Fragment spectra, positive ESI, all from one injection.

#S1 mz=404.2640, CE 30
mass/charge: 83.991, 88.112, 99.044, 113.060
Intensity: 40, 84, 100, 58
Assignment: Best ion formula, uncertain: C20H38NO7+. A better scan would help confirm this. Retention 1677 s.
Fragment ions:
  m/z 113.060 C6H9O2+
  m/z 99.044 C5H7O2+
  m/z 88.112 C5H14N+

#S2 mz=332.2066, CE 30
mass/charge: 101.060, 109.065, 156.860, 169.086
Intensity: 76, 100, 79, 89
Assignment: Best ion formula, uncertain: C16H30NO6+. Retention 1677 s.
Candidates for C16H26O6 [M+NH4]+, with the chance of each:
  C=CCCC1(O)C(C2COC(C)(C)O2)OC2OC(C)(C)OC21, p=0.09
  C(COCC1CO1)OCCC1OCC2(CCC3OC3C2)CO1, p=0.03
  none of these, p=0.88
Fragment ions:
  m/z 169.086 C9H13O3+
  m/z 109.065 C7H9O+
  m/z 101.060 C5H9O2+

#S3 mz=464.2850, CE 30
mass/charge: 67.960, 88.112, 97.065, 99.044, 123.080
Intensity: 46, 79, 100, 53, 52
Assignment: Best ion formula, uncertain: C22H42NO9+. A better scan would help confirm this. Retention 1677 s.
Fragment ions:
  m/z 123.080 C8H11O+
  m/z 99.044 C5H7O2+
  m/z 97.065 C6H9O+

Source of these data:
Organism or sample type: Caenorhabditis elegans
MS platform: Thermo Orbitrap ID-X Tribrid
Study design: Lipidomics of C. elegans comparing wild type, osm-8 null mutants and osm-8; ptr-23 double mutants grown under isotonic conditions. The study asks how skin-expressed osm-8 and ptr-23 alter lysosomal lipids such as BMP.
Sample metadata: material: whole worms (day 1 adults); genotype: osm-8(dr170) ptr-23(dr180) double mutant; method: positive mode lipidomics, C18; medium: NGM plates with OP50, 51 mM NaCl; time: day 1 adult
Dataset: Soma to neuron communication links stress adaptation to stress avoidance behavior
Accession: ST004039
